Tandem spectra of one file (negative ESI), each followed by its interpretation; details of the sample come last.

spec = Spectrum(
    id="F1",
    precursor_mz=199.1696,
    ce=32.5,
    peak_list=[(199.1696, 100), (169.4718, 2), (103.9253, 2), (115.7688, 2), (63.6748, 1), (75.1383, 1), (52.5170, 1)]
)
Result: Tentative composition C12H23O2-. Possibly formed in the source. Observed at 1.7 min.

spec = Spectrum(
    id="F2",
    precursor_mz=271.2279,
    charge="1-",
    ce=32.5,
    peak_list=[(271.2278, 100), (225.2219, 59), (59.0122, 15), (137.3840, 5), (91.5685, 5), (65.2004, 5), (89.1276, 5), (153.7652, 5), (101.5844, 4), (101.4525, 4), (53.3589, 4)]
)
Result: Ion formula C16H31O3-; adduct and structure open. Likely class: Fatty Acyls. (p = 1.00). Observed at 1.8 min.
Peaks:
271.2278 C16H31O3- (precursor)
225.2219 C15H29O- loss of CH2O2

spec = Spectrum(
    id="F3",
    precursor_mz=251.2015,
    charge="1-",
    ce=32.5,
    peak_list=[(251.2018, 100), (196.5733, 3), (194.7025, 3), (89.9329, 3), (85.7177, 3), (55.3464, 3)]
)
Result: Ion formula C16H27O2-; adduct and structure open. Possibly formed in the source. Observed at 2.0 min.

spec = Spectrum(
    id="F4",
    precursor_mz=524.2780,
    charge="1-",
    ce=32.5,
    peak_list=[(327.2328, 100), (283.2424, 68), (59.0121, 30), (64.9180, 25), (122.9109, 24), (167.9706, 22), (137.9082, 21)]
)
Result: Tentatively the lipid LPE 22:6 (C27H44NO7P, [M-H]-). (p = 0.56). Observed at 2.0 min.
Peaks:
327.2328 C22H31O2-
283.2424 C21H31-
167.9706 C2H3NO6P-

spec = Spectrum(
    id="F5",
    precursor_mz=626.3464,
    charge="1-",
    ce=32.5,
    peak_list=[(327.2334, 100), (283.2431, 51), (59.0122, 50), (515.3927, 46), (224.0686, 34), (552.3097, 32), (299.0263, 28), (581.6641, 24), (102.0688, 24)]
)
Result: Tentative composition C32H53NO9P-. This scan alone may not settle the call. Observed at 2.0 min.

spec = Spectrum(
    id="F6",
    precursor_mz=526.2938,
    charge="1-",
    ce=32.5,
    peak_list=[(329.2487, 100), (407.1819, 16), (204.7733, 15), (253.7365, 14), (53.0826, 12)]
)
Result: Probably LPE 22:5, C27H46NO7P, as [M-H]-. (p = 0.78). Observed at 2.1 min.

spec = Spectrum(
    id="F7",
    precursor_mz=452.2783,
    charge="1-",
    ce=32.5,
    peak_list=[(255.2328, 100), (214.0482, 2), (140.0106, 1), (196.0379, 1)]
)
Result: Probably LPE 16:0, C21H44NO7P, as [M-H]-. (p = 0.77). Observed at 2.1 min.
Peaks:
255.2328 C16H31O2-

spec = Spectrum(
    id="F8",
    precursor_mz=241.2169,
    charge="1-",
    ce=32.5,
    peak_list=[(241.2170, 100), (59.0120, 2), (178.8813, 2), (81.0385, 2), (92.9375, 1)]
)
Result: Ion formula C15H29O2-; adduct and structure open. Possibly formed in the source. Observed at 2.2 min.

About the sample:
Organism: Homo sapiens
Instrument: Thermo Q Exactive Orbitrap
Preparation in this study: 10 uL whole blood extracted with 90 uL cold methanol, vortexed, centrifuged. Reversed-phase C18 (Kinetex), Q Exactive Orbitrap, positive and negative modes, full MS 125-1500 m/z, top 10 data-dependent MS2.
Clinical group: maple syrup urine disease
Material: whole blood
Method: reversed-phase C18, negative mode
Extract: methanol
Sample: chromatography: Reversed phase; Phenomenex Kinetex C18 (30 x 2.1mm,1.7um)
Project: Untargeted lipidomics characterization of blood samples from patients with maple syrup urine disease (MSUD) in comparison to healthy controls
